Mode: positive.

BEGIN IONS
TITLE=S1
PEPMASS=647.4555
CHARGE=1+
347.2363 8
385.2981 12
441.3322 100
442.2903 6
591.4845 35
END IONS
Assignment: The ion is C42H64O3P+. This scan alone may not settle the call. Eluted at 63.4 min.

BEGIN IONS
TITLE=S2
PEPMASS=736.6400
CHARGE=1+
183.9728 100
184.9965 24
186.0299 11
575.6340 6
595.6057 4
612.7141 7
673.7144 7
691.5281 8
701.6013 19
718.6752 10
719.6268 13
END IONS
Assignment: Ion formula probably C45H86NO6+. This scan alone may not settle the call. Much of the strong signal is not assigned to this ion. Eluted at 63.3 min.

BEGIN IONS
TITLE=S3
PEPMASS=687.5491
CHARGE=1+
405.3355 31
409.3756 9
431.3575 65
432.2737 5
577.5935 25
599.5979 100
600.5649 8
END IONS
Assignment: The ion is C41H76NaO6+. This scan alone may not settle the call. Much of the strong signal is not assigned to this ion. Eluted at 63.3 min.

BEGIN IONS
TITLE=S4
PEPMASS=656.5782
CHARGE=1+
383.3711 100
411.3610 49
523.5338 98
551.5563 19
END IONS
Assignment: The ion is C39H78NO6+. This scan alone may not settle the call. Eluted at 62.9 min.

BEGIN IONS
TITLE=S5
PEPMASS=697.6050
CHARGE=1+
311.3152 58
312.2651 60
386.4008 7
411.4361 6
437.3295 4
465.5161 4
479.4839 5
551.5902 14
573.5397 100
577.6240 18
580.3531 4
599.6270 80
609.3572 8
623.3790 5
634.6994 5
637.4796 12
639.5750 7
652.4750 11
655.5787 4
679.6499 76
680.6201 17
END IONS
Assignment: Ion formula probably C41H81N2O6+. Another ion of the same compound would help confirm this. Eluted at 63.1 min.

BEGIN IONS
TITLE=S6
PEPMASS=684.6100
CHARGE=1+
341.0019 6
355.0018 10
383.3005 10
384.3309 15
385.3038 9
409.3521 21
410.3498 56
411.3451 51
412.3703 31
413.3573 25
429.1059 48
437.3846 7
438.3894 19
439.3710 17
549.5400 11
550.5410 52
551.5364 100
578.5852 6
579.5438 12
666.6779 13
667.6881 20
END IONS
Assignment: Ion formula probably C41H82NO6+. Eluted at 63.1 min.

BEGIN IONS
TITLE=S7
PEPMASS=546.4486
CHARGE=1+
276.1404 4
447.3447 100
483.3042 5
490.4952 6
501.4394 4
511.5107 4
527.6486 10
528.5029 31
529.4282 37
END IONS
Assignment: Ion formula probably C34H60NO4+. Eluted at 63.5 min.
Peak formulas, by exact mass: m/z 447.3447 C28H47O4+ (C6H13N lost)

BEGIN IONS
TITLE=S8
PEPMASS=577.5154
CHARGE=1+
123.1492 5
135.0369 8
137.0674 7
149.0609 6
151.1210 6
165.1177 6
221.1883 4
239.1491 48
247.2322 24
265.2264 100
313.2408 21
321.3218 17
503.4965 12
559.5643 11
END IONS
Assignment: The ion is C37H69O4+. This scan alone may not settle the call. Much of the strong signal is not assigned to this ion. Eluted at 63.3 min.

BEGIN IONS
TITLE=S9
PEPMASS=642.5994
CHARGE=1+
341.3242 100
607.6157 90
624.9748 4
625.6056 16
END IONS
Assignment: The ion is C39H80NO5+. Much of the strong signal is not assigned to this ion. Eluted at 63.6 min.

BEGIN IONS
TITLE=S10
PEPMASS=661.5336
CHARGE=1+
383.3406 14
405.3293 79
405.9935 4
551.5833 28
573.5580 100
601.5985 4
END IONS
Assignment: The ion is C39H74NaO6+. This scan alone may not settle the call. Eluted at 63.2 min.

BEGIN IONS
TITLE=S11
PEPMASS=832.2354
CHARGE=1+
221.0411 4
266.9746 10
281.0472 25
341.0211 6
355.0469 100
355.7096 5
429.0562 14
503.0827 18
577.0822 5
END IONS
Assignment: Reads as siloxane background ion. This scan alone may not settle the call. Eluted at 63.6 min.

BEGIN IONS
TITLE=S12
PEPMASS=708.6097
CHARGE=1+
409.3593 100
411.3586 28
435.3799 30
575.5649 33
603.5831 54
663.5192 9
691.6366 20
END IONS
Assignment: The ion is C43H82NO6+. This scan alone may not settle the call. Eluted at 63.6 min.

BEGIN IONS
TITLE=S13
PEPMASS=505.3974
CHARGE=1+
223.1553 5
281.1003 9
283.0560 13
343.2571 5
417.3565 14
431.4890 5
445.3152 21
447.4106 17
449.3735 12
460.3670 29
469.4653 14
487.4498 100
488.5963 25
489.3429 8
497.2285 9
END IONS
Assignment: Reads as siloxane background ion. This scan alone may not settle the call. Eluted at 63.4 min.

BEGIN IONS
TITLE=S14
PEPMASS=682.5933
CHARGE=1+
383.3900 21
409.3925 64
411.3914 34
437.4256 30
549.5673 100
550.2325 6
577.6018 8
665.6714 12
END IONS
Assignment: The ion is C41H80NO6+. This scan alone may not settle the call. Eluted at 63.0 min.

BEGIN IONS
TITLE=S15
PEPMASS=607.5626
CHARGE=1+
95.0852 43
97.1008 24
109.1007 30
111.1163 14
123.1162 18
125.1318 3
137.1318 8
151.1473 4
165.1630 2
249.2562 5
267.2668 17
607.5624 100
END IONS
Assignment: The ion is C39H75O4+. Eluted at 63.6 min.
Peak formulas, by exact mass: m/z 95.0852 C7H11+; m/z 97.1008 C7H13+; m/z 109.1007 C8H13+; m/z 111.1163 C8H15+; m/z 123.1162 C9H15+; m/z 125.1318 C9H17+; m/z 137.1318 C10H17+; m/z 151.1473 C11H19+; m/z 165.1630 C12H21+; m/z 249.2562 C18H33+; m/z 267.2668 C18H35O+; m/z 607.5624 C39H75O4+ precursor

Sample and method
Organism: Mus musculus
Acquired on: LTQ Orbitrap Velos
Study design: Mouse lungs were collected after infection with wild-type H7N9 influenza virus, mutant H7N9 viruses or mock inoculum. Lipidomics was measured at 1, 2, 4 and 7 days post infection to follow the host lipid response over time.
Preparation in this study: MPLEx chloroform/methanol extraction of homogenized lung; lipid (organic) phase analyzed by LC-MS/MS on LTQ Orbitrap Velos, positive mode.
Material: lung
Time: 1 days
Method: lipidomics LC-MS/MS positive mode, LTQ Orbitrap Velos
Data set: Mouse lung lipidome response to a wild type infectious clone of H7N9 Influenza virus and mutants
Tags: omics, lipidomics, H7N9
